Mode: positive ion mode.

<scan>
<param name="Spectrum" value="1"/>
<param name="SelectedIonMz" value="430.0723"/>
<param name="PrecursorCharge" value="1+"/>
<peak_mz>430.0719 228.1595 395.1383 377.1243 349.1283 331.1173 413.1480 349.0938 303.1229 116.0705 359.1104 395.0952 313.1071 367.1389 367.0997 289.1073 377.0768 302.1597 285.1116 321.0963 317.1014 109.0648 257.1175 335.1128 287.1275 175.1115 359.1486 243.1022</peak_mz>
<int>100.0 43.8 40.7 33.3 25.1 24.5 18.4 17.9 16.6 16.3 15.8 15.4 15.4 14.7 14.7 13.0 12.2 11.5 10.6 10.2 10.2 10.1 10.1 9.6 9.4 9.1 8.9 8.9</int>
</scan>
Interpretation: Small ions: 116.0705 C5H10NO2+, 109.0648 C7H9O+. RT = 204 s

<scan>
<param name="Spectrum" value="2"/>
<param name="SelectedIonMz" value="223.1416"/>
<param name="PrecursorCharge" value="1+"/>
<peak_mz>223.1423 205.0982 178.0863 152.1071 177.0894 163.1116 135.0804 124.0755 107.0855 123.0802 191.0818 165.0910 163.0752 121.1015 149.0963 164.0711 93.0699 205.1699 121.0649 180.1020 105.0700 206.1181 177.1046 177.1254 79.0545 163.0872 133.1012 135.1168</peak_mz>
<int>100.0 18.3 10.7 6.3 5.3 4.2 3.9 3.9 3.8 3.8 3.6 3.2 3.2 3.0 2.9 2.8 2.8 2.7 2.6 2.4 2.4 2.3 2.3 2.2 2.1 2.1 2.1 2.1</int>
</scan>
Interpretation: Ion formula C10H20N2NaO2+; adduct and structure open. This ion alone may not settle the call. RT = 220 s

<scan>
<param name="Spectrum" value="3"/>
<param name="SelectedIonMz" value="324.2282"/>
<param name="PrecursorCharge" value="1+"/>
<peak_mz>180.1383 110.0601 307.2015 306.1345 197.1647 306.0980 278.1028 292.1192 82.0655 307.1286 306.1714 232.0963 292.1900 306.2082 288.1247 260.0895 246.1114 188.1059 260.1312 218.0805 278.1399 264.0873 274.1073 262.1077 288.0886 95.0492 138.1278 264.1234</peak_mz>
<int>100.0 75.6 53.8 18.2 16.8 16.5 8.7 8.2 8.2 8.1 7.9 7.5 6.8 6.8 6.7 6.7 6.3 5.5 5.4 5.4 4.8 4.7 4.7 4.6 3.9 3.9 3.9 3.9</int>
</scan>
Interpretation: Mass differences fit NH3 to 307.2015. Ranked ion formulas (unconfirmed): C17H30N3O3+, score 0.98. The first would be C17H29N3O3 as [M+H]+. Assuming C17H30N3O3+: fragment formulas: 307.2015 C17H27N2O3+, 197.1647 C11H21N2O+, 180.1383 C11H18NO+, 110.0601 C6H8NO+, 82.0655 C5H8N+. RT = 224 s

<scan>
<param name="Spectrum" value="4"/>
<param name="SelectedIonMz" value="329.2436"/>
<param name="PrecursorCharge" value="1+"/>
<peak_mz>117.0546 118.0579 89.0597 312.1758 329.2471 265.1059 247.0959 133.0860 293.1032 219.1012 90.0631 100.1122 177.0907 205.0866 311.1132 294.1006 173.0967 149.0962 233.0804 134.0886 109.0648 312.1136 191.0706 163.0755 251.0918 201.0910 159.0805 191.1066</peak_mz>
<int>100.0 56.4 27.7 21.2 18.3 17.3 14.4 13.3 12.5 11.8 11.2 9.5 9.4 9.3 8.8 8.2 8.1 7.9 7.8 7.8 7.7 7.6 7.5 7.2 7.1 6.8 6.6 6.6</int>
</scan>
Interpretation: Small ions: 149.0962 C10H13O+, 133.0860 C6H13O3+, 117.0546 C5H9O3+, 109.0648 C7H9O+, 100.1122 C6H14N+, 89.0597 C4H9O2+. Often a marker: 89.0597 (polyethylene glycol unit); isomers are possible. RT = 226 s

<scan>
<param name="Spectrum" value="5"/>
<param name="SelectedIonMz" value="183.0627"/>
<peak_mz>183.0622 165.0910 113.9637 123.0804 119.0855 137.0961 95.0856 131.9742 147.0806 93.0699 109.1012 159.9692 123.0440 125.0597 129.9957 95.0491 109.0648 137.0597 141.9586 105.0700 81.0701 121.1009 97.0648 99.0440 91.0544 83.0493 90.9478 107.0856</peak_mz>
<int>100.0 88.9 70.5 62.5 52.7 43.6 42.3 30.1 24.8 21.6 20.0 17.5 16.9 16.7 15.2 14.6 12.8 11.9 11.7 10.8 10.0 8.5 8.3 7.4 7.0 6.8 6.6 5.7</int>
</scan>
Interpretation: Small ions: 99.0440 C5H7O2+, 97.0648 C6H9O+, 83.0493 C5H7O+, 81.0701 C6H9+. RT = 239 s

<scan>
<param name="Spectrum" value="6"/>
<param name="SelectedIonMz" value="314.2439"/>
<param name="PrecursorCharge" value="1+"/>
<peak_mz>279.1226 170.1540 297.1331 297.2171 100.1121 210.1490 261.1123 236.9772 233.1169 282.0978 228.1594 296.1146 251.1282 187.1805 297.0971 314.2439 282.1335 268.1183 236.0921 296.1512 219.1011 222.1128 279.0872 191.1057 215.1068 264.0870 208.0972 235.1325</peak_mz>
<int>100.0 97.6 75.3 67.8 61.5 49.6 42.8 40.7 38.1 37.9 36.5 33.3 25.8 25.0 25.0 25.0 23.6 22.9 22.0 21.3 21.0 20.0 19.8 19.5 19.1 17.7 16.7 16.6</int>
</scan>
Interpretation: Mass differences fit NH3 to 297.2171. Small ions: 170.1540 C10H20NO+, 100.1121 C6H14N+. RT = 262 s

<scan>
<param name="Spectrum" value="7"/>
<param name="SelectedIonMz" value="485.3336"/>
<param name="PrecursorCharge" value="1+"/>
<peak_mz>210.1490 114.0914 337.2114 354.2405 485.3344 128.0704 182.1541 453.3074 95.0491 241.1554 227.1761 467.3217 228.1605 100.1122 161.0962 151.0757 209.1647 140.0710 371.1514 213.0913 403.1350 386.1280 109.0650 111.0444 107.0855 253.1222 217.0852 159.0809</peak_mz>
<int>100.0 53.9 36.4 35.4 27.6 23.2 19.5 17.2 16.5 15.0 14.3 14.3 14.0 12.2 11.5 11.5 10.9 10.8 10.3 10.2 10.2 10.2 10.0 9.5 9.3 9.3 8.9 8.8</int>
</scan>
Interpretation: Ion C24H45N4O6+, likely [M+H]+ of C24H44N4O6; structure open. A better scan would help confirm this. RT = 268 s.
Fragment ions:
  95.0491: C6H7O+
  100.1122: C6H14N+
  107.0855: C8H11+
  109.0650: C7H9O+
  111.0444: C6H7O2+
  114.0914: C6H12NO+
  128.0704: C6H10NO2+
  140.0710: C7H10NO2+
  151.0757: C9H11O2+
  159.0809: C11H11O+
  161.0962: C11H13O+
  182.1541: C11H20NO+
  209.1647: C12H21N2O+
  210.1490: C12H20NO2+
  213.0913: C14H13O2+
  217.0852: C13H13O3+
  227.1761: C12H23N2O2+
  241.1554: C12H21N2O3+
  253.1222: C17H17O2+
  337.2114: C18H29N2O4+
  453.3074: C23H41N4O5+ (CH4O lost)
  467.3217: C24H43N4O5+ (H2O lost)
  485.3344: C24H45N4O6+ (precursor)

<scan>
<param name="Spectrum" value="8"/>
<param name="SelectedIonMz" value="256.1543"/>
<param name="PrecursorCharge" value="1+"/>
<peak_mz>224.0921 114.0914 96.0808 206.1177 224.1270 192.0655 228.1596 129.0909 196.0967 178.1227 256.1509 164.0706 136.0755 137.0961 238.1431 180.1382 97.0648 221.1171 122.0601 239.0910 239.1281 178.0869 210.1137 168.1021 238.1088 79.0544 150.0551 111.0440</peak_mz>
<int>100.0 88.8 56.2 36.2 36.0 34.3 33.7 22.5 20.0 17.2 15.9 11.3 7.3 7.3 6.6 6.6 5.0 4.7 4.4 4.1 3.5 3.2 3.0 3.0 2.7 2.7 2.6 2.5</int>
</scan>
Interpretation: Ion formula probably C13H22NO4+. RT = 284 s.
Fragment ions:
  96.0808: C6H10N+
  97.0648: C6H9O+
  114.0914: C6H12NO+
  122.0601: C7H8NO+
  129.0909: C7H13O2+
  136.0755: C8H10NO+
  137.0961: C9H13O+
  178.1227: C11H16NO+ (C2H6O3 lost)
  180.1382: C11H18NO+ (C2H4O3 lost)
  196.0967: C10H14NO3+ (C3H8O lost)
  206.1177: C12H16NO2+ (CH6O2 lost)
  221.1171: C13H17O3+ (H2O + NH3 lost)
  228.1596: C12H22NO3+ (CO lost)
  238.1431: C13H20NO3+ (H2O lost)

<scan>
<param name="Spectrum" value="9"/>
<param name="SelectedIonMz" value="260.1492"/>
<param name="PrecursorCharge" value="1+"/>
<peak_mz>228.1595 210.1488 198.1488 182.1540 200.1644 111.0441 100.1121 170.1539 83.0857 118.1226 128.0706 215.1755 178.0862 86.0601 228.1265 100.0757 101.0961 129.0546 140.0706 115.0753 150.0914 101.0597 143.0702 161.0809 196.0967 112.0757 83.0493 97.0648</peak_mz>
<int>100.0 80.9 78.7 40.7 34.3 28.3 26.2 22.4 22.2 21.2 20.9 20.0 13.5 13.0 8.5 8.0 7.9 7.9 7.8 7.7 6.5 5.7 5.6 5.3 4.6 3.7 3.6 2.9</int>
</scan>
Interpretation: Ion C12H22NO5+, likely [M+H]+ of C12H21NO5; structure open. RT = 289 s.
Fragment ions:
  83.0857: C6H11+
  86.0601: C4H8NO+
  100.0757: C5H10NO+
  100.1121: C6H14N+
  101.0597: C5H9O2+
  101.0961: C6H13O+
  111.0441: C6H7O2+
  115.0753: C6H11O2+
  118.1226: C6H16NO+
  128.0706: C6H10NO2+
  129.0546: C6H9O3+
  140.0706: C7H10NO2+
  143.0702: C7H11O3+
  150.0914: C9H12NO+
  161.0809: C7H13O4+ (C5H9NO lost)
  170.1539: C10H20NO+ (C2H2O4 lost)
  178.0862: C10H12NO2+ (C2H10O3 lost)
  182.1540: C11H20NO+ (CH2O4 lost)
  196.0967: C10H14NO3+ (C2H8O2 lost)
  198.1488: C11H20NO2+ (CH2O3 lost)

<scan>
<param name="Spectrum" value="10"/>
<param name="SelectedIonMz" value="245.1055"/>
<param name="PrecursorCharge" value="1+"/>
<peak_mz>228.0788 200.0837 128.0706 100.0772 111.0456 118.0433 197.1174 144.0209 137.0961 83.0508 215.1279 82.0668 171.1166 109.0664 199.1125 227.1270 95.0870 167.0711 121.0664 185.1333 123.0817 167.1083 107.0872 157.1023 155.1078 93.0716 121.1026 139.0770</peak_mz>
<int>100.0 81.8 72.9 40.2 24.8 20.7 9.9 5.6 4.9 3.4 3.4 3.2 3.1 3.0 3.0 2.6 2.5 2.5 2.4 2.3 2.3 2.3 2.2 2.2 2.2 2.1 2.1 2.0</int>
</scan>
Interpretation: Mass differences fit NH3 to 228.0788, CH3NO to 200.0837. Small ions: 128.0706 C6H10NO2+. Ranked ion formulas (unconfirmed): C11H18ClN2O2+, score 0.19. RT = 304 s

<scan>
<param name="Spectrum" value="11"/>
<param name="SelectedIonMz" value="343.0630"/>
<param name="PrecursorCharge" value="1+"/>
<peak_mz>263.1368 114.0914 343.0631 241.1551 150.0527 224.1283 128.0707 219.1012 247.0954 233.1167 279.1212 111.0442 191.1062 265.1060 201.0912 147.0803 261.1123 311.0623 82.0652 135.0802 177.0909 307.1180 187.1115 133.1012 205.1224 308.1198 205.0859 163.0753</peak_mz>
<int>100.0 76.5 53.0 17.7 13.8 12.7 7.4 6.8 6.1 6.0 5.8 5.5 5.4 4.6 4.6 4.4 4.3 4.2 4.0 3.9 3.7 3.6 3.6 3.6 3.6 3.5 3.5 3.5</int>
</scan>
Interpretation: Small ions: 128.0707 C6H10NO2+, 114.0914 C6H12NO+, 111.0442 C6H7O2+. RT = 317 s

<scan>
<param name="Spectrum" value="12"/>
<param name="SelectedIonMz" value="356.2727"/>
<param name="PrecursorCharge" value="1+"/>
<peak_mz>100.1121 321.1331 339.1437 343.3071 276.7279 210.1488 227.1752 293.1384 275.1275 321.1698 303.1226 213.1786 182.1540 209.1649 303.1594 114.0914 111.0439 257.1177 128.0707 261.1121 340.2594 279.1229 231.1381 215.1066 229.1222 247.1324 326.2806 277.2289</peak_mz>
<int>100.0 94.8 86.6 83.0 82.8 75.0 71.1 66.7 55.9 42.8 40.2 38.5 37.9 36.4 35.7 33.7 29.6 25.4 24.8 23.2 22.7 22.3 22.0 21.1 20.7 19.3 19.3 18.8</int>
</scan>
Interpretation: Small ions: 128.0707 C6H10NO2+, 114.0914 C6H12NO+, 111.0439 C6H7O2+, 100.1121 C6H14N+. RT = 317 s

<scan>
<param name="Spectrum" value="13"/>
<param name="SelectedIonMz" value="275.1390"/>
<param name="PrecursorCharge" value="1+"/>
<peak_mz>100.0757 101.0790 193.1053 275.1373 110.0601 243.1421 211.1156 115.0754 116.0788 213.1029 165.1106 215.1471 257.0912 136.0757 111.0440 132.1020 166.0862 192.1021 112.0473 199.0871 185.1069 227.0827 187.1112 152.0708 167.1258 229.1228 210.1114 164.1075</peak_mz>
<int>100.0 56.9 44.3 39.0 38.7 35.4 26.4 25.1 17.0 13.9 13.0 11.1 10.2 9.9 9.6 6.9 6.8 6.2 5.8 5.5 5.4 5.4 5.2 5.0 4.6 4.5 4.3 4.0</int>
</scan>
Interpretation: Ion formula C15H19N2O3+; adduct and structure open. A better scan would help confirm this. RT = 325 s

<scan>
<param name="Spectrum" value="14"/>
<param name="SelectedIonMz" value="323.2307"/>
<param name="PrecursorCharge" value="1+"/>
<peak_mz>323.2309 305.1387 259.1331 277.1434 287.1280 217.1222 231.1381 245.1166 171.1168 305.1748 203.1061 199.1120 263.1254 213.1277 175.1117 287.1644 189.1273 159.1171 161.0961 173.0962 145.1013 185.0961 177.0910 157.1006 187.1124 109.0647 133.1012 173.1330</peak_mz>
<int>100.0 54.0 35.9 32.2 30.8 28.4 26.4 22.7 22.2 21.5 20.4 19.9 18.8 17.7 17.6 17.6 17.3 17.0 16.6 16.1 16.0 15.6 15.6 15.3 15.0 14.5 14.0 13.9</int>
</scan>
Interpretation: Ion formula C16H32N2NaO3+; adduct and structure open. This ion alone may not settle the call. RT = 339 s

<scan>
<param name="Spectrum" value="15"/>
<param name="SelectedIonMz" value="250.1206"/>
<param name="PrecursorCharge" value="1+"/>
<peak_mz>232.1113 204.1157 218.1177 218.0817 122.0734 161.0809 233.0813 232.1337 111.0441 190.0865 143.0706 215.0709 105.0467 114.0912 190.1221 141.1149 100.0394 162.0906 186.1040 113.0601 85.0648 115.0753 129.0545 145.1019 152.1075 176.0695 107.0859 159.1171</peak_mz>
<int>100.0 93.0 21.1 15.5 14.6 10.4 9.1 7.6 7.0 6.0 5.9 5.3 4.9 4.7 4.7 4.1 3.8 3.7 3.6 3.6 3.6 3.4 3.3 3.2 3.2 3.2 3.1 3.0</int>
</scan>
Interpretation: Ion C11H21ClNO3+, likely [M+H]+ of C11H20ClNO3; structure open. RT = 342 s

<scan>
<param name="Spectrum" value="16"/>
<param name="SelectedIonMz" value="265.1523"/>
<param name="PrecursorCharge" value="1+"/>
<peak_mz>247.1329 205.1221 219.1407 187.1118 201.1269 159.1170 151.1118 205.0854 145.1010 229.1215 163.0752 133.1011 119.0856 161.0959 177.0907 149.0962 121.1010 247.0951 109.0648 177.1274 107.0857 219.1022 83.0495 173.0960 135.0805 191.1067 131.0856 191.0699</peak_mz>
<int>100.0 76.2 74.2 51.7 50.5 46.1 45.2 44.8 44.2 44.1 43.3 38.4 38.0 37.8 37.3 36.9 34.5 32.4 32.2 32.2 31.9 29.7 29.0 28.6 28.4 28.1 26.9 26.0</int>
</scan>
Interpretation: Small ions: 151.1118 C10H15O+, 121.1010 C9H13+, 109.0648 C7H9O+, 107.0857 C8H11+, 83.0495 C5H7O+. RT = 350 s

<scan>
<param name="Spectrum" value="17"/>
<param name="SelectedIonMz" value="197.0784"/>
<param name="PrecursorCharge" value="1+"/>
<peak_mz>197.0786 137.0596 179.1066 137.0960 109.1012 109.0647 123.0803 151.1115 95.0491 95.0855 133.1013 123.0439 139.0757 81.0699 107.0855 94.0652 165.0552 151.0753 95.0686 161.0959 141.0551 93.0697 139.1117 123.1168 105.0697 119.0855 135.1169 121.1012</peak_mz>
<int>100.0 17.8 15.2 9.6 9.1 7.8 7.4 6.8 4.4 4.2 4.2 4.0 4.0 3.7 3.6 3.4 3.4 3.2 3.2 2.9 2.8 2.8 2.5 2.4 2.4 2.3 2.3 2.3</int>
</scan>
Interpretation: Ion formula probably C8H14NaO4+. May be an in-source fragment. RT = 354 s.
Fragment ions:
  81.0699: C6H9+
  93.0697: C7H9+
  95.0491: C6H7O+
  95.0855: C7H11+
  105.0697: C8H9+ (H5NaO4 lost)
  109.0647: C7H9O+ (CH5NaO3 lost)
  123.0439: C7H7O2+ (CH7NaO2 lost)
  123.0803: C8H11O+ (H3NaO3 lost)
  137.0596: C8H9O2+ (H5NaO2 lost)
  139.0757: C8H11O2+ (H3NaO2 lost)
  141.0551: C7H9O3+ (CH5NaO lost)
  197.0786: C8H14NaO4+ (precursor)

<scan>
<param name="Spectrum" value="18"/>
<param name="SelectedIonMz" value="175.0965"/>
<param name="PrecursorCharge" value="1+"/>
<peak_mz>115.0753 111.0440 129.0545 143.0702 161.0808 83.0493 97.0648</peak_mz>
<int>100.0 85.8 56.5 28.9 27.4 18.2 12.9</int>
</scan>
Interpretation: Likely Dimethyl adipate, COC(=O)CCCCC(=O)OC (C8H14O4, [M+H]+). Likely class: Fatty Acyls. RT = 354 s.
Fragment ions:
  83.0493: C5H7O+ (C3H8O3 lost)
  97.0648: C6H9O+ (C2H6O3 lost)
  111.0440: C6H7O2+ (C2H8O2 lost)
  115.0753: C6H11O2+ from *CCCCC(=O)OC
  129.0545: C6H9O3+ (C2H6O lost)
  143.0702: C7H11O3+ (CH4O lost)
  161.0808: C7H13O4+ (CH2 lost)
Structure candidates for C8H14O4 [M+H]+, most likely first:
  Dimethyl adipate, COC(=O)CCCCC(=O)OC, p=0.75
  none of these, p=0.25

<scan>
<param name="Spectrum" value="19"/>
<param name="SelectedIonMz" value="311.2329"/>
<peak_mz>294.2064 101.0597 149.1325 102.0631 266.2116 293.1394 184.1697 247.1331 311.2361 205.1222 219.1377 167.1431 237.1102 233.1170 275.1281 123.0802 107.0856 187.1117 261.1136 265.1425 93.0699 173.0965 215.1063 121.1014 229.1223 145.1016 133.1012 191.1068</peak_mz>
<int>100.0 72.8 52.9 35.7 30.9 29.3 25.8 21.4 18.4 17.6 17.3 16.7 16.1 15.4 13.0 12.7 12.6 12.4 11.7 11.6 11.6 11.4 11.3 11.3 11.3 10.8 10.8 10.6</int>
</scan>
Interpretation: Ion formula probably C17H31N2O3+. RT = 371 s.
Fragment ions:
  93.0699: C7H9+
  101.0597: C5H9O2+
  107.0856: C8H11+
  121.1014: C9H13+
  123.0802: C8H11O+
  133.1012: C10H13+
  145.1016: C11H13+
  149.1325: C11H17+
  167.1431: C11H19O+
  184.1697: C11H22NO+
  219.1377: C14H19O2+ (C3H12N2O lost)
  266.2116: C16H28NO2+ (CH3NO lost)
  294.2064: C17H28NO3+ (NH3 lost)
  311.2361: C17H31N2O3+ (precursor)

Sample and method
Source given for the study: environmental samples
MS platform: Q Exactive
Extract: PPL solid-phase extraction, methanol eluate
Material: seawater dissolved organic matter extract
Setting: dark incubation experiment
Study: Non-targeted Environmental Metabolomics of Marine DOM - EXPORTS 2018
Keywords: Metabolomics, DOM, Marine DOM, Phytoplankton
